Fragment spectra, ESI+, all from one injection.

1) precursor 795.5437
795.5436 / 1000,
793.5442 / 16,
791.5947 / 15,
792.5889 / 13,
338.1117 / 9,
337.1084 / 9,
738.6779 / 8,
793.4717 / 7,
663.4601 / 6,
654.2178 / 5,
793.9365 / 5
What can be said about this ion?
Ion formula probably C39H80NaO14+. Another ion of the same compound would help confirm this. Observed at 4.8 min.

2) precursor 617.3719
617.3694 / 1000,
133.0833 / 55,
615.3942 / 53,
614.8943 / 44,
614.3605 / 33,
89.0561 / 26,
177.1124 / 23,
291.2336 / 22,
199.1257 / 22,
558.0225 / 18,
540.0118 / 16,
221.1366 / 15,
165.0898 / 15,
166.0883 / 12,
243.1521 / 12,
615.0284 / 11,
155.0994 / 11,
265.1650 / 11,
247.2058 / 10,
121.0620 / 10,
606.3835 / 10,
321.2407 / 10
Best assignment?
Ion formula probably C28H57O14+. A better scan would help confirm this. Observed at 4.6 min.

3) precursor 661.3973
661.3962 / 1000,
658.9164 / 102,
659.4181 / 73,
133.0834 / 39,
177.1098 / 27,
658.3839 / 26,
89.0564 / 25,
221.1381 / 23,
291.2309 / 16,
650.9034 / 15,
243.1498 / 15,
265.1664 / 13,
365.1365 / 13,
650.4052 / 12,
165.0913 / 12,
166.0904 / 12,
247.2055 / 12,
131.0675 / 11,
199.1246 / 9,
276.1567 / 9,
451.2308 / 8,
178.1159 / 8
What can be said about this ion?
Ion formula probably C30H61O15+. Observed at 4.6 min.

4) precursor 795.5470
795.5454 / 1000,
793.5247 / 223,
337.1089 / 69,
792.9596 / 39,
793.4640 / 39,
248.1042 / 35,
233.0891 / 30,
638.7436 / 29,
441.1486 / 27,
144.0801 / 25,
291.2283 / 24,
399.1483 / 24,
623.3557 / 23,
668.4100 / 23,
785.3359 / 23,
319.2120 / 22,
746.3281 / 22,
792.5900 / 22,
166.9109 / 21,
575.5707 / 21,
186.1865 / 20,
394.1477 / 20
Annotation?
Ion formula probably C39H80NaO14+. Another ion of the same compound would help confirm this. Observed at 4.8 min.

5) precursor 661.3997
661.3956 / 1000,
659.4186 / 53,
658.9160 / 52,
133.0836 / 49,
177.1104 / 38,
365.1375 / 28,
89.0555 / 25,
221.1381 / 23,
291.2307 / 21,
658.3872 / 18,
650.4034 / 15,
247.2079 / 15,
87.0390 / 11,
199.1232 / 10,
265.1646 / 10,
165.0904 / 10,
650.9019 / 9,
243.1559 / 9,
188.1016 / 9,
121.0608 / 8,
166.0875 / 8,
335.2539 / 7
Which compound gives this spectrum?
Ion formula probably C30H61O15+. Observed at 4.6 min.

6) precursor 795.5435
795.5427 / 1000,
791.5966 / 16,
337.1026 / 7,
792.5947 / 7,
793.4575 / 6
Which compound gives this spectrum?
Ion formula probably C39H80NaO14+. Another ion of the same compound would help confirm this. Observed at 4.9 min.

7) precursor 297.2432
183.1372 / 1000 C11H19O2+ (C7H14O lost),
251.2367 / 488 C17H31O+ (CH2O2 lost),
279.2343 / 488,
153.1250 / 408 C10H17O+ (C8H16O2 lost),
169.1579 / 249 C11H21O+ (C7H12O2 lost),
280.2350 / 242,
184.1388 / 212,
141.1266 / 187 C9H17O+ (C9H16O2 lost),
261.2238 / 152,
233.2265 / 151 C17H29+ (CH2O2 + H2O lost),
252.2416 / 139,
95.0817 / 107,
135.1166 / 89 C10H15+ (C8H18O3 lost),
93.0652 / 85,
123.1141 / 79,
135.0855 / 75,
109.0955 / 74,
121.0983 / 72,
107.0829 / 60,
161.1330 / 58 C12H17+ (C6H16O3 lost),
136.1210 / 55,
99.0759 / 54
What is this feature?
C18H33O3+; most likely C18H32O3 as [M+H]+. No structure assigned. (p = 0.84). Observed at 4.7 min.

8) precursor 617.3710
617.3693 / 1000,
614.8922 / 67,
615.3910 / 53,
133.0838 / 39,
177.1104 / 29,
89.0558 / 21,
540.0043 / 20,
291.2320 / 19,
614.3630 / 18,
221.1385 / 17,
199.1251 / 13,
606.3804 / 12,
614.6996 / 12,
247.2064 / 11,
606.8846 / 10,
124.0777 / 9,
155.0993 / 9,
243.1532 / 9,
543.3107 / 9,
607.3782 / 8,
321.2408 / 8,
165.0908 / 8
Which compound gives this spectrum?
Ion formula probably C28H57O14+. A better scan would help confirm this. Observed at 4.6 min.

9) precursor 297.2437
169.1212 / 1000 C10H17O2+ (C8H16O lost),
279.2318 / 715 C18H31O2+ (H2O lost),
127.1097 / 266 C8H15O+ (C10H18O2 lost),
280.2330 / 259,
251.2431 / 253,
233.2303 / 224,
153.1275 / 219 C10H17O+ (C8H16O2 lost),
261.2207 / 206 C18H29O+ (2 H2O lost),
183.1404 / 154,
151.1478 / 138 C11H19+ (C7H14O3 lost),
137.1283 / 136,
191.1405 / 115,
155.1415 / 112 C10H19O+ (C8H14O2 lost),
170.1262 / 104,
252.2430 / 104,
278.7386 / 99,
123.1091 / 97,
95.0803 / 94,
283.0519 / 94,
123.0842 / 91,
209.1762 / 89,
281.2466 / 81
What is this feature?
Ion formula probably C18H33O3+. (p = 0.79). Observed at 4.7 min.

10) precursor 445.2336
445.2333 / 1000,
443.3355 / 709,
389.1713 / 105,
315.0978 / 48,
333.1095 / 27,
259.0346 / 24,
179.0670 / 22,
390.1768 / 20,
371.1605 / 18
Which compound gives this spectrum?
Ion formula probably C20H39NaO7P+. Observed at 4.9 min.

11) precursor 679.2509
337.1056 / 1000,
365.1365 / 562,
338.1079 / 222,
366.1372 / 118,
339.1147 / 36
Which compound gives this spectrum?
Ion formula probably C38H40NaO10+. Another ion of the same compound would help confirm this. (p = 0.66). Observed at 4.5 min.

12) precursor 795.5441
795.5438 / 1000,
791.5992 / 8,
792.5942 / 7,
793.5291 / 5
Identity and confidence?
Ion formula probably C39H80NaO14+. Another ion of the same compound would help confirm this. Observed at 4.9 min.

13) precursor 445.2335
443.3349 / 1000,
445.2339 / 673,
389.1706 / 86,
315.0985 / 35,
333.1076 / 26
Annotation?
Ion formula probably C20H39NaO7P+. Much of the strong signal is not assigned to this ion. Observed at 4.9 min.

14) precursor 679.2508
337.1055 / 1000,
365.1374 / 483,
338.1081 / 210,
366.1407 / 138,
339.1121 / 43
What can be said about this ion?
Ion formula probably C38H40NaO10+. Another ion of the same compound would help confirm this. (p = 0.51). Observed at 4.5 min.

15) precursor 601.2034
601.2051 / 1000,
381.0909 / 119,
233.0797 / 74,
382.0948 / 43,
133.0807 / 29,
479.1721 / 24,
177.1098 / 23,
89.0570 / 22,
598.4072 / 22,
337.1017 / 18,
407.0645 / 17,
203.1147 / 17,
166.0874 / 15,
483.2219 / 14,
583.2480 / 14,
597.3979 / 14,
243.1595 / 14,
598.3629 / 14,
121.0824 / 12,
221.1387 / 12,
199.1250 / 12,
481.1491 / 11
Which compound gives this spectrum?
Ion formula probably C25H38NaO15+. This spectrum alone may not be enough to confirm it. Observed at 4.8 min.

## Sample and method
Source: Homo sapiens
Mass spectrometer: maXis
Study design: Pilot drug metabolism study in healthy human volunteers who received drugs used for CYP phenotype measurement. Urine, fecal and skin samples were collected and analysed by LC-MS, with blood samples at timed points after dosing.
Material: feces
Clinical group: healthy
Study: DrugMetabolism
Tags: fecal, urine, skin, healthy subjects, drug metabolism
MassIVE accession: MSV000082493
